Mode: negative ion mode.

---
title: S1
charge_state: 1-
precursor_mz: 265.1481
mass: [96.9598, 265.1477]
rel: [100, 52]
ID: C12H25O4S-; most likely C12H26O4S as [M-H]-. No structure assigned. Class: Organic sulfuric acids and derivatives. tR 707 s. CE 35.
Possible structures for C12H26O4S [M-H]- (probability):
30% Dodecyl sulfate, CCCCCCCCCCCCOS(=O)(=O)O
7% dodecan-5-yl hydrogen sulfate, CCCCCCCC(CCCC)OS(=O)(=O)O
6% dodecan-6-yl hydrogen sulfate, CCCCCCC(CCCCC)OS(=O)(=O)O
5% 7-methylundecyl hydrogen sulfate, CCCCC(C)CCCCCCOS(=O)(=O)O
4% 2-methylundecyl hydrogen sulfate, CCCCCCCCCC(C)COS(=O)(=O)O
48% not listed
Peaks:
265.1477 = C12H25O4S- (precursor)
96.9598 = HO4S-

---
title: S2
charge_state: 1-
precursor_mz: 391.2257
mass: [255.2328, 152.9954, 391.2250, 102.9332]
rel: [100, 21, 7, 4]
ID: C19H36O6P-; most likely C19H37O6P as [M-H]-. No structure assigned. This scan alone may not settle the call. tR 706 s. CE 35.
Possible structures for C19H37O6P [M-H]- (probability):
35% CPA(16:0/0:0), CCCCCCCCCCCCCCCC(=O)OCC1COP(=O)(O)O1
65% not listed
Peaks:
391.2250 = C19H36O6P- (precursor)
255.2328 = C16H31O2-
152.9954 = C3H6O5P-

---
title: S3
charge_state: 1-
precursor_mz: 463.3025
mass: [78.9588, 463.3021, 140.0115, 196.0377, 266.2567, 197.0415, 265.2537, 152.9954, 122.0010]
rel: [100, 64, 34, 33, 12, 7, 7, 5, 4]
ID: Likely the lipid LPE O-18:2 (C23H46NO6P, [M-H]-). What was isolated is the M+1 isotope of that ion. tR 700 s. CE 35.

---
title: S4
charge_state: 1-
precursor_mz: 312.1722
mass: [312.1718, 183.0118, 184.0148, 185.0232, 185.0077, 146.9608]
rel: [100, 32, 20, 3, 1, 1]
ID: C17H27O3S-; most likely C17H28O3S as [M-H]-. No structure assigned. What was isolated is the M+1 isotope of that ion. tR 705 s. CE 35.

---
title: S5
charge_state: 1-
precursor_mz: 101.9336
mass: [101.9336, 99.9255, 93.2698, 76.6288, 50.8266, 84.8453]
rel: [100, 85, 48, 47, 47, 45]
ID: Likely inorganic or metal-containing ion. This scan alone may not settle the call. tR 704 s. CE 35.

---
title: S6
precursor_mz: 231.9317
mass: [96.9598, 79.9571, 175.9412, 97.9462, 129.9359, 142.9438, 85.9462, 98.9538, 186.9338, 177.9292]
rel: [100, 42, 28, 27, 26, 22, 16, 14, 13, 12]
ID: Likely inorganic or metal-containing ion. tR 702 s. CE 35.

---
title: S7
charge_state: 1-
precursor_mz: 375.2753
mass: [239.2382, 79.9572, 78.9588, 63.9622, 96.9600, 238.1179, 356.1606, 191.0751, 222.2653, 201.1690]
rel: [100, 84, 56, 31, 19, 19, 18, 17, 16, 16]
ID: Tentative composition C20H39O6-. Much of the strong signal is not assigned to this ion. tR 706 s. CE 35.

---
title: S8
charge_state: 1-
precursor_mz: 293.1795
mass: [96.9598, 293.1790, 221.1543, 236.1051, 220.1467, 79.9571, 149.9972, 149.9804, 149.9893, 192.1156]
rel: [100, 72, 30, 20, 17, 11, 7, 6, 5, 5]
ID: Tentative composition C14H29O4S-. The call may need more than this one scan. tR 701 s. CE 35.
Possible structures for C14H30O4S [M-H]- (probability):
18% Myristyl sulfate, CCCCCCCCCCCCCCOS(=O)(=O)O
10% sodium-tetradecyl-sulfate, CCCCC(CC)CCC(CC(C)C)OS(=O)(=O)O
72% not listed
Peaks:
293.1790 = C14H29O4S- (precursor)
221.1543 = C14H21O2-
96.9598 = HO4S-

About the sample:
Organism or sample type: Homo sapiens
MS platform: Thermo Fusion Tribrid Orbitrap
Run details: clinical group: ulcerative colitis; treatment: before FMT-AID; material: colon biopsy; chromatography: Reversed phase; ACQUITY UPLC CSH C18 (100 x 1 mm, 1.7 um); factor: Pre-FMT; sample source: Biopsy
Project: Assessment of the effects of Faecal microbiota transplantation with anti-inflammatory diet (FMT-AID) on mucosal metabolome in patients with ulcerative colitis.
